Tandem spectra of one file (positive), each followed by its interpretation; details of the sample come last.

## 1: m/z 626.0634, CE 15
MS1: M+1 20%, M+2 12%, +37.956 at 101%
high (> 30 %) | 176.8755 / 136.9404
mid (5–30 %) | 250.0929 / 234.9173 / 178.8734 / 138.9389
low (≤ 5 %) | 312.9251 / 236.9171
Reads as inorganic or metal-containing ion. Retention time: 594 s.

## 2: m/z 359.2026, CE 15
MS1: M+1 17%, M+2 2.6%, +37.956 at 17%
high (> 30 %) | 359.2033 [precursor] / 175.1189 [C6H15N4O2+] / 158.0930 [C6H12N3O2+] / 116.0712 [C5H10NO2+] / 115.0870 [C5H11N2O+]
mid (5–30 %) | 268.3009 / 229.1299 [C9H17N4O3+] / 185.0916 [C8H13N2O3+] / 167.0807 / 159.0961 / 130.0976 [C5H12N3O+] / 114.0665 [C4H8N3O+] / 114.0565 / 112.0872 [C5H10N3+]
C14H27N6O5+; most likely C14H26N6O5 as [M+H]+. No structure assigned. Retention time: 628 s.

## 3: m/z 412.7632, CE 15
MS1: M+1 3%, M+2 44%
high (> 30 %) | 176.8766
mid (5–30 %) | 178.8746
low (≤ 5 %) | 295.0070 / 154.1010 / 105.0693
Reads as inorganic or metal-containing ion. Retention time: 607 s.

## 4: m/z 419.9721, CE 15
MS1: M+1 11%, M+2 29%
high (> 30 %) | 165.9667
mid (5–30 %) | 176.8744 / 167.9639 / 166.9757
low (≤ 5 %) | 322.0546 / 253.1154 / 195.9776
Reads as inorganic or metal-containing ion. Retention time: 590 s.

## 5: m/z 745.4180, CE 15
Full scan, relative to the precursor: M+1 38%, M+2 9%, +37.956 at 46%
high (> 30 %) | 745.4183 [precursor]
mid (5–30 %) | 617.3599 / 399.2361 / 253.1658
low (≤ 5 %) | 728.3993 / 727.4150 / 618.3661 / 599.3472 [C21H47N10O10+] / 400.2343 / 399.2274 / 369.2131 / 225.1254 [C14H15N3+•] / 211.1562 [C10H19N4O+] / 130.0513
C31H57N10O11+; most likely C31H56N10O11 as [M+H]+. No structure assigned. Retention time: 620 s.

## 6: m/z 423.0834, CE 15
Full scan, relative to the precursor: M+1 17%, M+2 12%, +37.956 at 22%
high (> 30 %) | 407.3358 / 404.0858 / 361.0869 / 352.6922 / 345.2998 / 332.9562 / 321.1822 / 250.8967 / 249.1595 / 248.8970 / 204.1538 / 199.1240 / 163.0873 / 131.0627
The ion is C14H20KN6O5S+. Another ion of the same compound would help confirm this. Retention time: 623 s.

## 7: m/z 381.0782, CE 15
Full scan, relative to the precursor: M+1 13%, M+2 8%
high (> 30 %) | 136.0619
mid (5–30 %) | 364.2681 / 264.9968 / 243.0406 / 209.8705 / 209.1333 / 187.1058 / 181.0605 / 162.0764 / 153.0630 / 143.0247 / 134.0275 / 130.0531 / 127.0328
Not annotated. Retention time: 641 s.

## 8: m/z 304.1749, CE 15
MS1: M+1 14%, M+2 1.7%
high (> 30 %) | 125.0598 [C7H9O2+]
mid (5–30 %) | 304.1718 / 227.0914 [C11H15O5+ (loss of C3H11NO)] / 212.2367 / 144.1022 [C7H14NO2+] / 126.0632 / 115.0755 [C6H11O2+]
low (≤ 5 %) | 212.2417 / 143.0724 / 143.0675 / 125.1041
Probably CAR 7:1;O2, C14H25NO6, as [M+H]+. Retention time: 614 s.

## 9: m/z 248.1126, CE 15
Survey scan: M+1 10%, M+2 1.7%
high (> 30 %) | 248.1118 [precursor] / 144.1027 [C7H14NO2+]
mid (5–30 %) | 204.1238 [C9H18NO4+ (loss of CO2)] / 192.0543 / 191.1519 / 162.0783 / 136.0619 / 134.0272 / 129.0803 / 119.0350 [C4H7O4+] / 103.0392 [C4H7O3+]
low (≤ 5 %) | 245.9614 / 191.0004 / 145.1039
Best ion formula, uncertain: C10H18NO6+. This scan alone may not settle the call. Retention time: 631 s.
Possible structures for C10H17NO6 [M+H]+ (probability): 0.14 Malonylcarnitine, C[N+](C)(C)CC(CC(=O)[O-])OC(=O)CC(=O)O; 0.03 4-(2-carboxyacetyl)oxy-2-(propylamino)butanoic acid, CCCNC(CCOC(=O)CC(=O)O)C(=O)O; 0.83 something else

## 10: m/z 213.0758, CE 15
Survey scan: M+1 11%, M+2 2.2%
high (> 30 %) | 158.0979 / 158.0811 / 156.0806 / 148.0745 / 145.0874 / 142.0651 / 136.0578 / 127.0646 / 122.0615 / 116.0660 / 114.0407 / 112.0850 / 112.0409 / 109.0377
Low-mass fragments fit 142.0651 C10H8N+. Retention time: 640 s.

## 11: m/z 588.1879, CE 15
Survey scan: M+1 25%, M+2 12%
high (> 30 %) | 588.1880 [precursor] / 459.1459 / 315.0940 / 122.0716 [C6H8N3+]
mid (5–30 %) | 460.1482 / 300.1113 / 288.0645 / 283.1215 / 253.1105 [C10H21O5S+] / 222.9884 / 179.0472 / 167.0935 [C7H11N4O+] / 139.0982 [C6H11N4+] / 123.0781
C22H34N7O8S2+; most likely C22H33N7O8S2 as [M+H]+. No structure assigned. Retention time: 627 s.
Possible structures for C22H33N7O8S2 [M+H]+ (probability): 0.15 CC(=C(CCO)SSCC(NC(=O)CCC(N)C(=O)O)C(=O)NCC(=O)O)N(C=O)Cc1cnc(C)nc1N (in silico); 0.85 something else

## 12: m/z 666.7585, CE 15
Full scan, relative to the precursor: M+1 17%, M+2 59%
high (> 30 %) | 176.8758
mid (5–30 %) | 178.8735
Reads as inorganic or metal-containing ion. Retention time: 600 s.

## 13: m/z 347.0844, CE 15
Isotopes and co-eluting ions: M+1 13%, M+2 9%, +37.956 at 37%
high (> 30 %) | 136.0623 [C5H6N5+]
mid (5–30 %) | 137.0647 / 119.0359 [C5H3N4+]
Tentatively NCC1OC(n2cnc3c(N)ncnc32)C(O)C1OP(=O)(O)O or a related isomer (C10H15N6O6P, [M+H]+). Retention time: 634 s.
Possible structures for C10H15N6O6P [M+H]+ (probability): 0.26 NCC1OC(n2cnc3c(N)ncnc32)C(O)C1OP(=O)(O)O; 0.03 Nc1ncnc2c1ncn2C1OC(CO)C(OP(N)(=O)O)C1O (in silico); 0.71 something else

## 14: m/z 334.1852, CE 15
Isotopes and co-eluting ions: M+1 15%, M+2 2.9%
high (> 30 %) | 334.1853 [precursor] / 137.0596 [C8H9O2+] / 109.0650 [C7H9O+]
mid (5–30 %) | 239.0922 [C12H15O5+ (loss of C3H13NO2)] / 155.0711 [C8H11O3+] / 144.1013 [C7H14NO2+] / 138.0654 / 113.0591 [C6H9O2+] / 110.0688
low (≤ 5 %) | 215.0921 [C10H15O5+] / 211.0996 / 127.0763 [C7H11O2+] / 119.0476 / 111.0419
A weak lead: CAR 8:1;O3, C15H27NO7, [M+H]+. Retention time: 628 s.

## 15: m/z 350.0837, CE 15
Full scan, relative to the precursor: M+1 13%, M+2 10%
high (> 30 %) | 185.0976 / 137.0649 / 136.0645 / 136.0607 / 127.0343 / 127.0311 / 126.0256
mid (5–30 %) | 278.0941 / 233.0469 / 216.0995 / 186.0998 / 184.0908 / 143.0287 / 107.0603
Low-mass fragments fit 107.0603 C6H7N2+. Retention time: 640 s.

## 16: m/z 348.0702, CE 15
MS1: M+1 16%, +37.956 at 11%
high (> 30 %) | 136.0623 [C5H6N5+]
mid (5–30 %) | 137.0643 / 119.0356 [C5H3N4+]
low (≤ 5 %) | 127.0316
[M+H]+ of C10H14N5O7P; probably adenosine 5'-monophosphate, Nc1ncnc2c1ncn2C1OC(COP(=O)(O)O)C(O)C1O or a near isomer. Retention time: 639 s.
Possible structures for C10H14N5O7P [M+H]+ (probability): 0.30 adenosine 5'-monophosphate, Nc1ncnc2c1ncn2C1OC(COP(=O)(O)O)C(O)C1O; 0.05 3'-AMP, Nc1ncnc2c1ncn2C1OC(CO)C(OP(=O)(O)O)C1O; 0.04 2'-Adenylic acid, Nc1ncnc2c1ncn2C1OC(CO)C(O)C1OP(=O)(O)O; 0.61 something else

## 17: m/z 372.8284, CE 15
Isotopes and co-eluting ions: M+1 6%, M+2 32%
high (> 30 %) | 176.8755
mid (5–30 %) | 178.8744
Reads as inorganic or metal-containing ion. Retention time: 597 s.

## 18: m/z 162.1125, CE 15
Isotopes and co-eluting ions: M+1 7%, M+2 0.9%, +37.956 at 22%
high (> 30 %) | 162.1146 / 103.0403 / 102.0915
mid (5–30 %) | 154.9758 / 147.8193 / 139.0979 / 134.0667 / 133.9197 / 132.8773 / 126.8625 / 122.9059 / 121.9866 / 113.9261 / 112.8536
Best ion formula, uncertain: C7H16NO3+. Retention time: 592 s.

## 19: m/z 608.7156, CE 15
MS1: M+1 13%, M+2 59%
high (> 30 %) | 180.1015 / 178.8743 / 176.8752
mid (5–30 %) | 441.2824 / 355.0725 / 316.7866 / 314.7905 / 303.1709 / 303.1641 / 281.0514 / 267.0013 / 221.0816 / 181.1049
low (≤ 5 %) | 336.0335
Reads as inorganic or metal-containing ion. This scan alone may not settle the call. Retention time: 608 s.

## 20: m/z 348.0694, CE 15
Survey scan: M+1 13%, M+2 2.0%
high (> 30 %) | 136.0623 [C5H6N5+]
mid (5–30 %) | 137.0630 / 119.0350 [C5H3N4+]
[M+H]+ of C10H14N5O7P; probably adenosine 5'-monophosphate, Nc1ncnc2c1ncn2C1OC(COP(=O)(O)O)C(O)C1O or a near isomer. Retention time: 616 s.
Possible structures for C10H14N5O7P [M+H]+ (probability): 0.30 adenosine 5'-monophosphate, Nc1ncnc2c1ncn2C1OC(COP(=O)(O)O)C(O)C1O; 0.05 3'-AMP, Nc1ncnc2c1ncn2C1OC(CO)C(OP(=O)(O)O)C1O; 0.04 2'-Adenylic acid, Nc1ncnc2c1ncn2C1OC(CO)C(O)C1OP(=O)(O)O; 0.61 something else

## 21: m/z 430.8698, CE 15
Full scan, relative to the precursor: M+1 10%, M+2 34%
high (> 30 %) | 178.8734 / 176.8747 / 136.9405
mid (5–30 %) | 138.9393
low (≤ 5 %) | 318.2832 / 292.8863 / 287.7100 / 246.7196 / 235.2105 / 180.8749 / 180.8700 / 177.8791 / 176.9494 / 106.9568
Reads as inorganic or metal-containing ion. Retention time: 602 s.

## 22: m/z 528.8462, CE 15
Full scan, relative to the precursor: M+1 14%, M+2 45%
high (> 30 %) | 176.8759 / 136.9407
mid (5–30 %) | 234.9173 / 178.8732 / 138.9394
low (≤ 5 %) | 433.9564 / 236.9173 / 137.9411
Reads as inorganic or metal-containing ion. Retention time: 598 s.

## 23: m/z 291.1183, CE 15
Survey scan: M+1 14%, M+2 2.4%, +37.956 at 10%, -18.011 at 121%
high (> 30 %) | 111.0445 [C6H7O2+] / 101.0607 [C5H9O2+]
mid (5–30 %) | 213.0775 / 145.1055 / 144.1024 [C7H14NO2+] / 134.0574 / 130.0504 [C5H8NO3+] / 129.0560 / 112.0479
low (≤ 5 %) | 213.0724 / 208.0625 / 205.1605 / 114.0549 / 102.0644
Best ion formula, uncertain: C11H19N2O7+. Another ion of the same compound would help confirm this. Retention time: 638 s.

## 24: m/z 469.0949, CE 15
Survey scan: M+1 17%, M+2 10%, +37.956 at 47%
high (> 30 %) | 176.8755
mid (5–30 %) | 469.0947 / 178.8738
Reads as inorganic or metal-containing ion. Retention time: 593 s.

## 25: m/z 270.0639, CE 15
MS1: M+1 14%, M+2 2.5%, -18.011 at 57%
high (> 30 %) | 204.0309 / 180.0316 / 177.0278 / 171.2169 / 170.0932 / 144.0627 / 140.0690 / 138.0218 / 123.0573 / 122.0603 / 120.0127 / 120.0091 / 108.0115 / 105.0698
The ion is C8H16NO7S+. This scan alone may not settle the call. Retention time: 647 s.

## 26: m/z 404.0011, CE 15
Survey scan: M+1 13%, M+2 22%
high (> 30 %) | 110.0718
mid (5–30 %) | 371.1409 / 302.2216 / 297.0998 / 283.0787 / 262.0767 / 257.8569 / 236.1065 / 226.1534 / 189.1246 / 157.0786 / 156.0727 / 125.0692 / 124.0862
Low-mass fragments fit 124.0862 C6H10N3+. Retention time: 637 s.

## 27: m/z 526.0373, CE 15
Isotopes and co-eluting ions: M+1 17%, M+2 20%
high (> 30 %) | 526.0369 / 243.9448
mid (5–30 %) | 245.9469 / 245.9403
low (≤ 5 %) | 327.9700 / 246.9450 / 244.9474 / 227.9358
Reads as inorganic or metal-containing ion. Retention time: 643 s.

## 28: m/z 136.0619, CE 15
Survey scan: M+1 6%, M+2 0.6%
high (> 30 %) | 119.0358 [C5H3N4+ (loss of NH3)]
mid (5–30 %) | 136.0617 [precursor] / 119.2699 / 119.2445 / 119.0319
The ion is C5H6N5+. This scan alone may not settle the call. Retention time: 624 s.

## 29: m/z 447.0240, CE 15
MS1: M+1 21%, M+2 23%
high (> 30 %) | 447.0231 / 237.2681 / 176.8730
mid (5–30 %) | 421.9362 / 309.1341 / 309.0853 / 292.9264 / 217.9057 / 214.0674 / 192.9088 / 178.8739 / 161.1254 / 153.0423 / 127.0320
No confident match or formula. Retention time: 611 s.

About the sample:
Acquired on: Waters SYNAPT G2-S
